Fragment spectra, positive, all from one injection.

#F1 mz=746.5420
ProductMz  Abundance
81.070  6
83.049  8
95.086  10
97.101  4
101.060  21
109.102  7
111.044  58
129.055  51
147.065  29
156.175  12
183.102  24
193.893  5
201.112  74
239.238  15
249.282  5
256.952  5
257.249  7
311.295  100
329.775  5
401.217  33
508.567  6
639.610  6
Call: Formula candidates: C40H76NO11+ (score 0.77, explains 79%). Assuming C40H76NO11+: fragment formulas: 401.217 C20H33O8+, 311.295 C20H39O2+, 201.112 C10H17O4+, 183.102 C10H15O3+, 156.175 C10H22N+, 111.044 C6H7O2+, 109.102 C8H13+, 101.060 C5H9O2+, 97.101 C7H13+, 95.086 C7H11+, 83.049 C5H7O+, 81.070 C6H9+. It comes off at 12.2 min.

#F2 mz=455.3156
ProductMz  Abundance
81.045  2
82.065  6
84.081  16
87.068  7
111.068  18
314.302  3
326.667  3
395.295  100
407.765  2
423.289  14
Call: Neutral losses: CH4O to 423.289, C2H4O2 to 395.295. Fragments with one fitting formula: 84.081 C5H10N+, 82.065 C5H8N+. Commonly read as 84.081 (lysine or pipecolate immonium), though other structures fit. It comes off at 12.4 min.

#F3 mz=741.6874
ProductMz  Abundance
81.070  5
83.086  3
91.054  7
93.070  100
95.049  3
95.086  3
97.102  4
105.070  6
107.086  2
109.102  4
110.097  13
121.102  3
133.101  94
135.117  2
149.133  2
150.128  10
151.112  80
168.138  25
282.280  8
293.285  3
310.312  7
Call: Formula candidates: C48H89N2O3+ (score 0.64, explains 92%). Top candidate: [M+H]+ of C48H88N2O3. Assuming C48H89N2O3+: peaks explained: 282.280 C18H36NO+, 168.138 C10H18NO+, 151.112 C10H15O+, 150.128 C10H16N+, 133.101 C10H13+, 110.097 C7H12N+, 105.070 C8H9+, 97.102 C7H13+, 93.070 C7H9+, 91.054 C7H7+, 81.070 C6H9+. It comes off at 12.8 min.

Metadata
Source given for the study: environmental samples
Instrument: Q Exactive
Study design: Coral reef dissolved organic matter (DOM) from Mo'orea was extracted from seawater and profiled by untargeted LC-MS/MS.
Method: Q Exactive LC-MS/MS, PPL extract
Material: seawater DOM (PPL extract)
Setting: coral reef, Mo'orea
Study: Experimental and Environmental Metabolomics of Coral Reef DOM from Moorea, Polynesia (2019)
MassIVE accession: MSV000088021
